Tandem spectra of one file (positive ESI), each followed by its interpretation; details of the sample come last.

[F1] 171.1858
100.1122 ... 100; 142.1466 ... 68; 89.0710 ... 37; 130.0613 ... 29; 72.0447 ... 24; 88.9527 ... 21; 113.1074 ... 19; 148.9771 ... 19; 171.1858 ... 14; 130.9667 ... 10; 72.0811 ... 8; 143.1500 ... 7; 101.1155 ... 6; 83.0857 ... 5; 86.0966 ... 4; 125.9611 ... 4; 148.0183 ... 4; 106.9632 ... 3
C10H23N2+; most likely C10H22N2 as [M+H]+. No structure assigned. (p = 0.87). Retention time: 3.3 min.
Peaks: 72.0811 C4H10N+ (loss of C6H13N) | 83.0857 C6H11+ (loss of C4H12N2) | 86.0966 C5H12N+ (loss of C5H11N) | 100.1122 C6H14N+ (loss of C4H9N) | 113.1074 C6H13N2+ (loss of C4H10) | 171.1858 C10H23N2+ precursor
Possible structures for C10H22N2 [M+H]+ (probability): 0.17 N,N,N',N'-tetraethylethene-1,2-diamine, CCN(C=CN(CC)CC)CC | 0.83 not listed

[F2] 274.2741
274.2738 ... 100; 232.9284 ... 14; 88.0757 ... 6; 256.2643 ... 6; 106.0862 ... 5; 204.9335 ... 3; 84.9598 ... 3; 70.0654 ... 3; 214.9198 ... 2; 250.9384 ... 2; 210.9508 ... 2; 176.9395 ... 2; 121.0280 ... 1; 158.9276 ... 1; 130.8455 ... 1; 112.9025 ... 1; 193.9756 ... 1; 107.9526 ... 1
Composition C16H36NO2+; not identified further. Retention time: 4.4 min.

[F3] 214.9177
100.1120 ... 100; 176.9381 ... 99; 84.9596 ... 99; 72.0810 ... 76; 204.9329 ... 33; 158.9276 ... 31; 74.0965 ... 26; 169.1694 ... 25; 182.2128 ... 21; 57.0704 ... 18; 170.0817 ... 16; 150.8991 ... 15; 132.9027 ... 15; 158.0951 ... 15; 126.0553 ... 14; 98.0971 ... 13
No confident match or formula. Retention time: 4.7 min.

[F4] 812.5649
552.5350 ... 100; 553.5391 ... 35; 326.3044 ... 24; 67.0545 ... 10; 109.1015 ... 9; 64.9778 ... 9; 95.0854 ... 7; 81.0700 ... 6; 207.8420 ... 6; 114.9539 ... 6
Ion formula probably C39H83NNaO14+. Another ion of the same compound would help confirm this. Retention time: 5.1 min.

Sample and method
MS platform: Q Exactive
Study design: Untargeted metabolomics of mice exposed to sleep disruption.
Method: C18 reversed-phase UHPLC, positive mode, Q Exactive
Run type: blank
Project: ONR MouseStudy
